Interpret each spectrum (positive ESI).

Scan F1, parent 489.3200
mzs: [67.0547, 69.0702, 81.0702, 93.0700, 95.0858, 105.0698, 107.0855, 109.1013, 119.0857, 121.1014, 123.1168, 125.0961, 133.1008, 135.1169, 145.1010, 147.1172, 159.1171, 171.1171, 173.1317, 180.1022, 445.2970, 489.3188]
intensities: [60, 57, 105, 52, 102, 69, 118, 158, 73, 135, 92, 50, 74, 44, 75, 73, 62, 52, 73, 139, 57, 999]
ann: ["C5H7+", "C5H9+", "C6H9+", "C7H9+", "C7H11+", "C8H9+", "C8H11+", "C8H13+", "C9H11+", "C9H13+", "C9H15+", "C8H13O+", "C10H13+", "C10H15+", "C11H13+", "C11H15+", "C12H15+", "C13H15+", "C13H17+", null, null, "C27H46NaO6+ (precursor)"]
-> Likely formula C27H46O6 ([M+Na]+, ion C27H46NaO6+). tR 3.5 min.

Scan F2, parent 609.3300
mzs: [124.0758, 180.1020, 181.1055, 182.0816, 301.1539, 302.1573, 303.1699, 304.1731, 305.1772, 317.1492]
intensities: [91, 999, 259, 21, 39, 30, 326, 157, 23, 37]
ann: ["C7H10NO+", "C10H14NO2+", null, null, null, null, "C17H23N2O3+", null, null, null]
-> Tentative composition C33H45N4O7+. Class: Tetrapyrroles and derivatives. tR 3.5 min.

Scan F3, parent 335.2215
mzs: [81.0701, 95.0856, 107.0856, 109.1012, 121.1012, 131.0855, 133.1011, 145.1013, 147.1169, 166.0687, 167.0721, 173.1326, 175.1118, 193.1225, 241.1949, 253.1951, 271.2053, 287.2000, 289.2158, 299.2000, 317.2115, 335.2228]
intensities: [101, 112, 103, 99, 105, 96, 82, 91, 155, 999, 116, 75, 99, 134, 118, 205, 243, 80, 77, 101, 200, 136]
ann: ["C6H9+", "C7H11+", "C8H11+", "C8H13+", "C9H13+", "C10H11+", "C10H13+", "C11H13+ loss of C9H18O4", "C11H15+ loss of C9H16O4", null, null, "C13H17+ loss of C7H14O4", "C12H15O+ loss of C8H16O3", "C12H17O2+ loss of C8H14O2", "C18H25+ loss of C2H6O4", "C19H25+ loss of CH6O4", "C19H27O+ loss of CH2O2 + H2O", "C19H27O2+ loss of CH4O2", "C19H29O2+ loss of CH2O2", "C20H27O2+ loss of 2 H2O", "C20H29O3+ loss of H2O", "C20H31O4+ (precursor)"]
-> Composition C20H31O4+; not identified further. tR 3.5 min.
Possible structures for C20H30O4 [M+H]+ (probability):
0.06 CC1(C(=O)O)CCCC2(C)C3=CCC4CC3(CCC12)CC4(O)CO
0.04 CC1(C(=O)O)CCCC2(C)C3CCC4CC3(CCC12)CC4C(=O)O
0.90 not listed

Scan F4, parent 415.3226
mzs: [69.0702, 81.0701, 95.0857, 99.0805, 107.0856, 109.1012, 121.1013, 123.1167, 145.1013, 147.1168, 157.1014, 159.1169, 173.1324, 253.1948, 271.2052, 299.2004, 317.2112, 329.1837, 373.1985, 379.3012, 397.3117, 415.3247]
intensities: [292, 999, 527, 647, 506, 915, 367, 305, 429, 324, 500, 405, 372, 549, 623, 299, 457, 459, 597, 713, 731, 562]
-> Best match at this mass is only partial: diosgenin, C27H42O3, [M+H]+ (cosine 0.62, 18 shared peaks). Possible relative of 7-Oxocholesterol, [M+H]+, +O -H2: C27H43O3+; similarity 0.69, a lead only. Tentative formulas, best first: C27H43O3+ (90% of fragment height); C24H47O3S+ (71% of fragment height). If C27H43O3+: peaks explained: 397.3117 C27H41O2+, 379.3012 C27H39O+, 317.2112 C20H29O3+, 299.2004 C20H27O2+, 271.2052 C19H27O+, 253.1948 C19H25+, 173.1324 C13H17+, 159.1169 C12H15+, 157.1014 C12H13+, 147.1168 C11H15+, 145.1013 C11H13+, 123.1167 C9H15+, 121.1013 C9H13+, 109.1012 C8H13+, 107.0856 C8H11+, 99.0805 C6H11O+, 95.0857 C7H11+, 81.0701 C6H9+, 69.0702 C5H9+. Precursor loses H2O to 397.3117, 2 H2O to 379.3012. tR 3.4 min.

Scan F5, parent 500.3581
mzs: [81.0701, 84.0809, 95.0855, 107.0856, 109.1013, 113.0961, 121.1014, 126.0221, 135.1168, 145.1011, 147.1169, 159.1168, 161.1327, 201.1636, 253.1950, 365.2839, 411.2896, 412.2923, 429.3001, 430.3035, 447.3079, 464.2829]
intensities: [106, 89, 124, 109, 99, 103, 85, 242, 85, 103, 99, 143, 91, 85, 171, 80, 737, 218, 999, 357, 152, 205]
ann: ["C6H9+", null, "C7H11+", "C8H11+", "C8H13+", "C7H13O+", "C9H13+", null, "C10H15+", "C11H13+", "C11H15+", "C12H15+", "C12H17+", "C15H21+", "C19H25+", "C26H37O+ loss of CH13NO6", "C27H39O3+ loss of H11NO4", null, "C27H41O4+ loss of H9NO3", null, null, null]
-> Likely formula C27H46O7 ([M+NH4]+, ion C27H50NO7+). tR 3.5 min.

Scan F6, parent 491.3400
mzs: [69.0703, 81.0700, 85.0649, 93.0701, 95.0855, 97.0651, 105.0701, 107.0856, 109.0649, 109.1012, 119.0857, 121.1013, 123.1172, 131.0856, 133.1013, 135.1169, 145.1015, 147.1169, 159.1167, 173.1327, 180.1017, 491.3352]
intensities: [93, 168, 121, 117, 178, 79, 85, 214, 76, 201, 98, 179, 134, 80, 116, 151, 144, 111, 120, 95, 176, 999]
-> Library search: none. No confident formula. Fragments with one fitting formula: 173.1327 C13H17+, 159.1167 C12H15+, 147.1169 C11H15+, 145.1015 C11H13+, 135.1169 C10H15+, 133.1013 C10H13+, 131.0856 C10H11+, 123.1172 C9H15+, 121.1013 C9H13+, 119.0857 C9H11+, 109.1012 C8H13+, 107.0856 C8H11+, 105.0701 C8H9+, 95.0855 C7H11+, 93.0701 C7H9+, 81.0700 C6H9+, 69.0703 C5H9+. tR 3.4 min.

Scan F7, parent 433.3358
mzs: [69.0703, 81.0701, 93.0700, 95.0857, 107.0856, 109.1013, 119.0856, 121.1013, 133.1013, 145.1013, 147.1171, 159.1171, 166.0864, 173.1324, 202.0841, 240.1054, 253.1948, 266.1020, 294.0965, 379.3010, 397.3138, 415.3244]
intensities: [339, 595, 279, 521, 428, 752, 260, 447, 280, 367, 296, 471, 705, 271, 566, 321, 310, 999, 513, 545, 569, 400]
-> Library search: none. No confident formula. Precursor loses H2O to 415.3244, 2 H2O to 397.3138. Fragments with one fitting formula: 173.1324 C13H17+, 159.1171 C12H15+, 147.1171 C11H15+, 145.1013 C11H13+, 133.1013 C10H13+, 121.1013 C9H13+, 119.0856 C9H11+, 109.1013 C8H13+, 107.0856 C8H11+, 95.0857 C7H11+, 93.0700 C7H9+, 81.0701 C6H9+, 69.0703 C5H9+. tR 3.4 min.

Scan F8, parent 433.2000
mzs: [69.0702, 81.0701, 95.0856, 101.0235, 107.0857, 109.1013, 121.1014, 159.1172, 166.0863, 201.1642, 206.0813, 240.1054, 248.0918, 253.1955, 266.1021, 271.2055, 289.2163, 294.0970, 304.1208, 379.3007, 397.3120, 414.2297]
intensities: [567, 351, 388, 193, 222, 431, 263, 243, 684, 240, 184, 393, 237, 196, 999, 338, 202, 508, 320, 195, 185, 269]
ann: ["C5H9+", "C6H9+", "C7H11+", "C4H5O3+", "C8H11+", "C8H13+", "C9H13+", "C12H15+", "C9H12NO2+", "C15H21+", "C11H12NO3+", null, "C13H14NO4+ loss of C9H15NO3", "C19H25+ loss of C3H4N2O7", "C13H16NO5+ loss of C9H13NO2", "C19H27O+ loss of C3H2N2O6", "C19H29O2+ loss of C3N2O5", "C14H16NO6+ loss of C8H13NO", "C19H16N2O2+•", null, null, null]
-> Tentative composition C22H29N2O7+. A better scan would help confirm this. tR 3.5 min.

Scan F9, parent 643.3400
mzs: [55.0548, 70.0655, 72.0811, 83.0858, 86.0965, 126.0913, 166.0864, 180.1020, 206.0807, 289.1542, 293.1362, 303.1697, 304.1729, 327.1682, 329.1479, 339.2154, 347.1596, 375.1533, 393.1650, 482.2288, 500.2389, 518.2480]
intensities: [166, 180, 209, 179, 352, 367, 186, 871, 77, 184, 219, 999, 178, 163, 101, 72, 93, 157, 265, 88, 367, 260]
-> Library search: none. No confident formula. Fragments with one fitting formula: 86.0965 C5H12N+, 83.0858 C6H11+, 72.0811 C4H10N+, 70.0655 C4H8N+, 55.0548 C4H7+. Often a marker: 86.0965 (leucine or isoleucine immonium), 70.0655 (proline immonium); isomers are possible. tR 3.4 min.

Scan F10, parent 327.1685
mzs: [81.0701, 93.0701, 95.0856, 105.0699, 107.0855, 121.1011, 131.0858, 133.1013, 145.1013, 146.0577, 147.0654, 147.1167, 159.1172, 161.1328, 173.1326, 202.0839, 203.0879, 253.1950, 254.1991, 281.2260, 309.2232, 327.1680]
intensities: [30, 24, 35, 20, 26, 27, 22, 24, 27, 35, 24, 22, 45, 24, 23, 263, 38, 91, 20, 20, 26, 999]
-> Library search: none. No confident formula. Fragments with one fitting formula: 173.1326 C13H17+, 161.1328 C12H17+, 159.1172 C12H15+, 147.1167 C11H15+, 145.1013 C11H13+, 133.1013 C10H13+, 131.0858 C10H11+, 121.1011 C9H13+, 107.0855 C8H11+, 105.0699 C8H9+, 95.0856 C7H11+, 93.0701 C7H9+, 81.0701 C6H9+. tR 3.4 min.

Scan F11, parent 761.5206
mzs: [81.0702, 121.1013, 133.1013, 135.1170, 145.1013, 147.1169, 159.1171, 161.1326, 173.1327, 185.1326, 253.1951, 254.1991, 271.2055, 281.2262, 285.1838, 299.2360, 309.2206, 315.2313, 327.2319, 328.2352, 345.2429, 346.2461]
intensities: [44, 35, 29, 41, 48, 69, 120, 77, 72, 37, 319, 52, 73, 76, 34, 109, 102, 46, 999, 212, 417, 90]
ann: ["C6H9+", null, null, "C10H15+", "C11H13+", "C11H15+", "C12H15+", "C12H17+", "C13H17+", null, "C19H25+", null, "C19H27O+", "C21H29+", null, "C21H31O+", "C22H29O+", "C21H31O2+", "C22H31O2+", null, "C22H33O3+", null]
-> Tentative composition C44H73O10+. tR 3.4 min.
Possible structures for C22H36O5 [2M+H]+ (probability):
0.30 Bisnorcholic acid, CC(C(=O)O)C1CCC2C3C(O)CC4CC(O)CCC4(C)C3CC(O)C12C
0.13 Dinoravicholic acid, CC(C(=O)O)C1C(O)CC2C3C(O)CC4CC(O)CCC4(C)C3CCC21C
0.04 Dinorhyocholic acid, CC(C(=O)O)C1CCC2C3C(O)C(O)C4CC(O)CCC4(C)C3CCC12C
0.53 not listed

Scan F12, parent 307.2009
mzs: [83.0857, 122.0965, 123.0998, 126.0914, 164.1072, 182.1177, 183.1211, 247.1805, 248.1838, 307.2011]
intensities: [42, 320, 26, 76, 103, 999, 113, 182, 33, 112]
ann: ["C6H11+", "C8H12N+ loss of C9H15NO3", null, "C7H12NO+ loss of C10H15NO2", "C10H14NO+ loss of C7H13NO2", "C10H16NO2+ loss of C7H11NO", null, "C15H23N2O+ loss of C2H4O2", null, "C17H27N2O3+ (precursor)"]
-> Tentative composition C17H27N2O3+. tR 3.5 min.

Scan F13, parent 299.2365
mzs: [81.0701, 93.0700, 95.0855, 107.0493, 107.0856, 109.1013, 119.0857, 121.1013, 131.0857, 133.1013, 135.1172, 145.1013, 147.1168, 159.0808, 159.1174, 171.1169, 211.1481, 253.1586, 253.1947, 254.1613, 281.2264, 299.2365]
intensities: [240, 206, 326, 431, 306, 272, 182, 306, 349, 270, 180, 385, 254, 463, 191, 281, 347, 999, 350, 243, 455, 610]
ann: ["C6H9+", "C7H9+", "C7H11+", "C7H7O+ loss of C14H24", "C8H11+ loss of C13H20O", "C8H13+ loss of C13H18O", "C9H11+ loss of C12H20O", "C9H13+ loss of C12H18O", "C10H11+ loss of C11H20O", "C10H13+ loss of C11H18O", "C10H15+ loss of C11H16O", "C11H13+ loss of C10H18O", "C11H15+ loss of C10H16O", "C11H11O+ loss of C10H20", "C12H15+ loss of C9H16O", "C13H15+ loss of C8H16O", "C16H19+ loss of C5H12O", null, "C19H25+ loss of C2H6O", null, "C21H29+ loss of H2O", "C21H31O+ (precursor)"]
-> Composition C21H31O+; not identified further. tR 3.5 min.

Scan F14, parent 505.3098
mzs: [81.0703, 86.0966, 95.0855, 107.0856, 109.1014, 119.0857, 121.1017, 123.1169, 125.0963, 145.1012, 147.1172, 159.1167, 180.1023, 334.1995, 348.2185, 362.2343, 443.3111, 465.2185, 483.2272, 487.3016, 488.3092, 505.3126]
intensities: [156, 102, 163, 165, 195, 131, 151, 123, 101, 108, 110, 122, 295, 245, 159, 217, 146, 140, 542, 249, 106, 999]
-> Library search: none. No confident formula. Precursor loses H2O to 487.3016. Fragments with one fitting formula: 159.1167 C12H15+, 147.1172 C11H15+, 145.1012 C11H13+, 123.1169 C9H15+, 121.1017 C9H13+, 119.0857 C9H11+, 109.1014 C8H13+, 107.0856 C8H11+, 95.0855 C7H11+, 86.0966 C5H12N+, 81.0703 C6H9+. Often a marker: 86.0966 (leucine or isoleucine immonium); isomers are possible. tR 3.5 min.

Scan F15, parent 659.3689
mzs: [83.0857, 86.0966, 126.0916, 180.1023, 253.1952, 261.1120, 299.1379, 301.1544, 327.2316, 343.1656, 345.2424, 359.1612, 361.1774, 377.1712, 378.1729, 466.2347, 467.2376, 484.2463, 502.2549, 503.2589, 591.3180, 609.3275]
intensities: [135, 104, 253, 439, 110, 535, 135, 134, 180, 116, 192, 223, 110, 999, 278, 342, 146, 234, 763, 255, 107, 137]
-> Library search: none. No confident formula. Fragments with one fitting formula: 86.0966 C5H12N+, 83.0857 C6H11+. tR 3.6 min.

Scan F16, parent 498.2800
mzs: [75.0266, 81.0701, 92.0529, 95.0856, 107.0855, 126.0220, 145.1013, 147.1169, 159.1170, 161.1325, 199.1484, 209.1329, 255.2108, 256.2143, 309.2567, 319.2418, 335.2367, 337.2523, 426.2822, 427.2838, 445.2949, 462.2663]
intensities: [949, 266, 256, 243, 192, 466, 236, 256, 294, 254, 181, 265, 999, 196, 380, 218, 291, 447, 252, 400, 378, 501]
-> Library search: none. No confident formula. Fragments with one fitting formula: 161.1325 C12H17+, 159.1170 C12H15+, 147.1169 C11H15+, 145.1013 C11H13+, 107.0855 C8H11+, 95.0856 C7H11+, 81.0701 C6H9+. tR 3.6 min.

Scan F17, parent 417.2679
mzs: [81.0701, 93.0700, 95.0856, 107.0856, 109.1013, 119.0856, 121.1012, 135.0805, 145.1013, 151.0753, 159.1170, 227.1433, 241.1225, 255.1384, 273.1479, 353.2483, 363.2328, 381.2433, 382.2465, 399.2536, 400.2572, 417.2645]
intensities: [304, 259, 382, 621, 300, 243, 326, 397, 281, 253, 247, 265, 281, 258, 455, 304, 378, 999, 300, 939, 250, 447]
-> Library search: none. No confident formula. Fragments with one fitting formula: 159.1170 C12H15+, 145.1013 C11H13+, 121.1012 C9H13+, 119.0856 C9H11+, 109.1013 C8H13+, 107.0856 C8H11+, 95.0856 C7H11+, 93.0700 C7H9+, 81.0701 C6H9+. tR 3.6 min.

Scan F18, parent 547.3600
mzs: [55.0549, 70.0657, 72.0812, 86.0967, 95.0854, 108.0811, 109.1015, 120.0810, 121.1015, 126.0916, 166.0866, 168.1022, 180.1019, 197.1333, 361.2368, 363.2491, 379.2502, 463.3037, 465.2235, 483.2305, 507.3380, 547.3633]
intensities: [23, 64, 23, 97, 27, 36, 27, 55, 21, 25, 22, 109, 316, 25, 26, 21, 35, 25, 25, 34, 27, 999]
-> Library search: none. Tentative formulas, best first: C27H51N2O9+ (83% of fragment height). Fragments with one fitting formula: 121.1015 C9H13+, 120.0810 C8H10N+, 109.1015 C8H13+, 108.0811 C7H10N+, 95.0854 C7H11+, 86.0967 C5H12N+, 72.0812 C4H10N+, 70.0657 C4H8N+, 55.0549 C4H7+. Often a marker: 120.0810 (phenylalanine immonium), 86.0967 (leucine or isoleucine immonium), 70.0657 (proline immonium); isomers are possible. tR 3.4 min.

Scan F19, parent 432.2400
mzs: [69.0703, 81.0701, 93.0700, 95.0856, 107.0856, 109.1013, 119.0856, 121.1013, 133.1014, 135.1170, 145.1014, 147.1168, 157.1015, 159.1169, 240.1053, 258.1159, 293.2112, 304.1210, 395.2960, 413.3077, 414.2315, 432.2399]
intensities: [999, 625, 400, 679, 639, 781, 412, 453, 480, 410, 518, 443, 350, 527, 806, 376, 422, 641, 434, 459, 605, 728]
ann: ["C5H9+", "C6H9+", "C7H9+", "C7H11+", "C8H11+", "C8H13+", "C9H11+", "C9H13+", "C10H13+", "C10H15+", "C11H13+", "C11H15+", "C12H13+", "C12H15+", "C12H18NO2S+ loss of C9H20O4", "C12H20NO3S+ loss of C9H18O3", "C18H29O3+ loss of C3H9NO3S", "C13H22NO5S+ loss of C8H16O", null, null, "C21H36NO5S+ loss of H2O", "C21H38NO6S+ (precursor)"]
-> Tentative composition C21H38NO6S+. tR 3.5 min.

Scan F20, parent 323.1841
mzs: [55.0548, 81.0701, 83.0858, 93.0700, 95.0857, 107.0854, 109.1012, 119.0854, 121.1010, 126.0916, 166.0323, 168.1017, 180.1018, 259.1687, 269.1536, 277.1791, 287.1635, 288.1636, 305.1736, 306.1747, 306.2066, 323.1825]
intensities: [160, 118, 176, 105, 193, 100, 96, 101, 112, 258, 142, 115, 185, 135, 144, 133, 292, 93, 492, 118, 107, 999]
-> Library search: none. No confident formula. Precursor loses H2O to 305.1736, 2 H2O to 287.1635, 3 H2O to 269.1536, CH2O2 + H2O to 259.1687. Fragments with one fitting formula: 121.1010 C9H13+, 119.0854 C9H11+, 109.1012 C8H13+, 107.0854 C8H11+, 95.0857 C7H11+, 93.0700 C7H9+, 83.0858 C6H11+, 81.0701 C6H9+, 55.0548 C4H7+. tR 3.4 min.

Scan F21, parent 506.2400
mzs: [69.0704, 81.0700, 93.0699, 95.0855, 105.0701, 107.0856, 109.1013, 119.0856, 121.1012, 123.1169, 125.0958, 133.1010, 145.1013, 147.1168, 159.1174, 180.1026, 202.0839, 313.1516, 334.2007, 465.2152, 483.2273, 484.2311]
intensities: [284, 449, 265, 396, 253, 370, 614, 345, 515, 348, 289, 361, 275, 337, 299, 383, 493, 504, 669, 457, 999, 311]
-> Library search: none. No confident formula. Fragments with one fitting formula: 159.1174 C12H15+, 147.1168 C11H15+, 145.1013 C11H13+, 133.1010 C10H13+, 123.1169 C9H15+, 121.1012 C9H13+, 119.0856 C9H11+, 109.1013 C8H13+, 107.0856 C8H11+, 105.0701 C8H9+, 95.0855 C7H11+, 93.0699 C7H9+, 81.0700 C6H9+, 69.0704 C5H9+. tR 3.6 min.

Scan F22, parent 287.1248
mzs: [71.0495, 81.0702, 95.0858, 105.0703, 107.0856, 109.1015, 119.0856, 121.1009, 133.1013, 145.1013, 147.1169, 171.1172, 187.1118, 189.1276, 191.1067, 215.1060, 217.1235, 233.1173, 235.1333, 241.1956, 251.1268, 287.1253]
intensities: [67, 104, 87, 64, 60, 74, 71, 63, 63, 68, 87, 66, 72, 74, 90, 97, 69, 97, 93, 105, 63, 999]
ann: ["C4H7O+", "C6H9+", "C7H11+ loss of C8H9NaO4", "C8H9+ loss of C7H11NaO4", "C8H11+ loss of C7H9NaO4", "C8H13+ loss of C7H7NaO4", "C9H11+ loss of C6H9NaO4", "C9H13+ loss of C6H7NaO4", "C10H13+ loss of C5H7NaO4", "C11H13+ loss of C4H7NaO4", "C11H15+ loss of C4H5NaO4", "C13H15+ loss of C2H5NaO4", "C13H15O+ loss of C2H5NaO3", "C13H17O+ loss of C2H3NaO3", "C12H15O2+ loss of C3H5NaO2", "C14H15O2+ loss of CH5NaO2", "C14H17O2+ loss of CH3NaO2", "C14H17O3+ loss of CH3NaO", "C14H19O3+ loss of CHNaO", null, null, "C15H20NaO4+ (precursor)"]
-> Likely formula C15H20O4 ([M+Na]+, ion C15H20NaO4+). tR 3.4 min.

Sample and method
Species: Rattus norvegicus
Acquired on: Q Exactive
Sample: material: feces
Project: ONR RatStudy
Tags: Sleep Deprivation
